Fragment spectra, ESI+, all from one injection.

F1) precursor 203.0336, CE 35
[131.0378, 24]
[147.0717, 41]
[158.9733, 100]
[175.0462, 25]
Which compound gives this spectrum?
Composition C11H7O4+; not identified further. A better scan would help confirm this. Much of the strong signal is not assigned to this ion. Observed at 86.7 min.

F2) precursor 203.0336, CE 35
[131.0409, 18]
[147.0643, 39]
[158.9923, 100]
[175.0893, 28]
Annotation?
Composition C11H7O4+; not identified further. A better scan would help confirm this. Much of the strong signal is not assigned to this ion. Observed at 86.8 min.

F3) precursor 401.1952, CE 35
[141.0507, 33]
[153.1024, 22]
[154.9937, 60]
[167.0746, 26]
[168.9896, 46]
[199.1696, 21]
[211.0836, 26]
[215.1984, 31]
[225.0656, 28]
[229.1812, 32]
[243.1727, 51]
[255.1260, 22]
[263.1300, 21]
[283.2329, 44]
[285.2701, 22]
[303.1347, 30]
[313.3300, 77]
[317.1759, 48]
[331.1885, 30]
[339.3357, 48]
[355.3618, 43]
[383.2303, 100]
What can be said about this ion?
By mass alone: 153.1024 C8H13N2O+. Observed at 87.8 min.

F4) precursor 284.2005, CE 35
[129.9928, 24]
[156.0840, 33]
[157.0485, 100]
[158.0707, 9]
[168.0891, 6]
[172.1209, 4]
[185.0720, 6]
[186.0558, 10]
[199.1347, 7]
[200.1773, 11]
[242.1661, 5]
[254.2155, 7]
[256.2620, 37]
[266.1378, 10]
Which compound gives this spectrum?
Ion formula probably C19H26NO+. The call may need more than this one scan. Much of the strong signal is not assigned to this ion. Observed at 87.7 min.

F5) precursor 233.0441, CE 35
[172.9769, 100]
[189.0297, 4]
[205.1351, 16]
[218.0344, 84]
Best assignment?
Likely inorganic or metal-containing ion. A better scan would help confirm this. Observed at 86.4 min.

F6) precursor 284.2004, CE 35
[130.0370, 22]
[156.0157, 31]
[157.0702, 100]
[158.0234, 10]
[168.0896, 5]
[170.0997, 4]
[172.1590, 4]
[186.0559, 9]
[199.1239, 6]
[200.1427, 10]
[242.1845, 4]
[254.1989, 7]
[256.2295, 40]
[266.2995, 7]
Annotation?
Ion formula probably C19H26NO+. Much of the strong signal is not assigned to this ion. Observed at 87.5 min.

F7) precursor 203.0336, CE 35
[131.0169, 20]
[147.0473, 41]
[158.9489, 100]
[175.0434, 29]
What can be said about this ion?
Composition C11H7O4+; not identified further. A better scan would help confirm this. Much of the strong signal is not assigned to this ion. Observed at 86.7 min.

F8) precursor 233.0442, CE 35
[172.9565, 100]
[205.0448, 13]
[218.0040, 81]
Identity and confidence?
Likely inorganic or metal-containing ion. A better scan would help confirm this. Observed at 86.4 min.

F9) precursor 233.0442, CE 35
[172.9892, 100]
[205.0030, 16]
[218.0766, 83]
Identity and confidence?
Likely inorganic or metal-containing ion. A better scan would help confirm this. Observed at 86.5 min.

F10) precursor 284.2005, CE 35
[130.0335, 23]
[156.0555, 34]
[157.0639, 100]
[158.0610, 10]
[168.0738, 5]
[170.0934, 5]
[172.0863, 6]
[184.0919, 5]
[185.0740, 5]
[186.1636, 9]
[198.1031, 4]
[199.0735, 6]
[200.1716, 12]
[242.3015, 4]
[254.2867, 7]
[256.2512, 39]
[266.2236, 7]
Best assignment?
No annotation. Observed at 87.6 min.

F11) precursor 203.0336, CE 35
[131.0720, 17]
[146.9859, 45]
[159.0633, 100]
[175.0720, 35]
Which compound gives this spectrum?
Composition C11H7O4+; not identified further. A better scan would help confirm this. Much of the strong signal is not assigned to this ion. Observed at 86.8 min.

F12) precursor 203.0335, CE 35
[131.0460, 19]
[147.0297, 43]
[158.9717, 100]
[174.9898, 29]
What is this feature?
Composition C11H7O4+; not identified further. A better scan would help confirm this. Much of the strong signal is not assigned to this ion. Observed at 86.6 min.

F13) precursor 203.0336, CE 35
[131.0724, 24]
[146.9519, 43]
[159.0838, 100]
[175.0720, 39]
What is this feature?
Ion formula probably C11H7O4+. A better scan would help confirm this. Much of the strong signal is not assigned to this ion. Observed at 86.6 min.

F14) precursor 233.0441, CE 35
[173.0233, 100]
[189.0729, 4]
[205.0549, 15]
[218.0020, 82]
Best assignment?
Ion formula probably C12H9O5+. Observed at 86.6 min.

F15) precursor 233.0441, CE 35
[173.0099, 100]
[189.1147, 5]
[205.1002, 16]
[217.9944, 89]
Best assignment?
Likely inorganic or metal-containing ion. A better scan would help confirm this. Observed at 86.5 min.

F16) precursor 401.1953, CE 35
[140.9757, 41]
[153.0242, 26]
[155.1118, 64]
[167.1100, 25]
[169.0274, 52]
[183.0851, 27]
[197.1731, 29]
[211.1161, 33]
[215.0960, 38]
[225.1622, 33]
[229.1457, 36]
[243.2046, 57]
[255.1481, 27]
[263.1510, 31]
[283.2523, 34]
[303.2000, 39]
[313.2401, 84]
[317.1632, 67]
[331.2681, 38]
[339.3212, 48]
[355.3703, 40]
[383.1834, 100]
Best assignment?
Mass differences fit C6H8O6 to 225.1622. Observed at 87.7 min.

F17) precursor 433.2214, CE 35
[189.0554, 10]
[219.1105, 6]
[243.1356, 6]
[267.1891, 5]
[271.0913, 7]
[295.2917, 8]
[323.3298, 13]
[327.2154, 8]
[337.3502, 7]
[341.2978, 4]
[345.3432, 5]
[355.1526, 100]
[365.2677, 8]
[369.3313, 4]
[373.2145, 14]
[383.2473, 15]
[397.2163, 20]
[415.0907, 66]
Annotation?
Ion formula probably C24H33O7+. Much of the strong signal is not assigned to this ion. Observed at 87.6 min.

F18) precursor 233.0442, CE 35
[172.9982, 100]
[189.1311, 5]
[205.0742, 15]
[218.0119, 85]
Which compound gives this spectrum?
Likely inorganic or metal-containing ion. A better scan would help confirm this. Observed at 86.5 min.

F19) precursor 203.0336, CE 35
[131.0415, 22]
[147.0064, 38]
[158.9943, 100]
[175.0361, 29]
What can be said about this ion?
Composition C11H7O4+; not identified further. A better scan would help confirm this. Much of the strong signal is not assigned to this ion. Observed at 86.9 min.

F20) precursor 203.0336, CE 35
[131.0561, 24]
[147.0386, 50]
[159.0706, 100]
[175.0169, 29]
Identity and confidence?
Composition C11H7O4+; not identified further. A better scan would help confirm this. Much of the strong signal is not assigned to this ion. Observed at 86.8 min.

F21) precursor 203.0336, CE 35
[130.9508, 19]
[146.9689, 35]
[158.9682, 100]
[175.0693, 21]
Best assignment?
Likely inorganic or metal-containing ion. Observed at 86.7 min.

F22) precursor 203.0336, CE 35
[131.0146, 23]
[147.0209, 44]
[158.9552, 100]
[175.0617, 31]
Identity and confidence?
Composition C11H7O4+; not identified further. A better scan would help confirm this. Much of the strong signal is not assigned to this ion. Observed at 86.7 min.

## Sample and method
Listed for the study as a whole: Petroselinum crispum, blank sample
Acquired on: LTQ-FT (Thermo Fisher Scientific)
Sample: cultivar: Paramount; treatment: cultivation shelf grown, 15N labeled; organism: Petroselinum crispum
Study: LC-MS analysis of parsley
Repository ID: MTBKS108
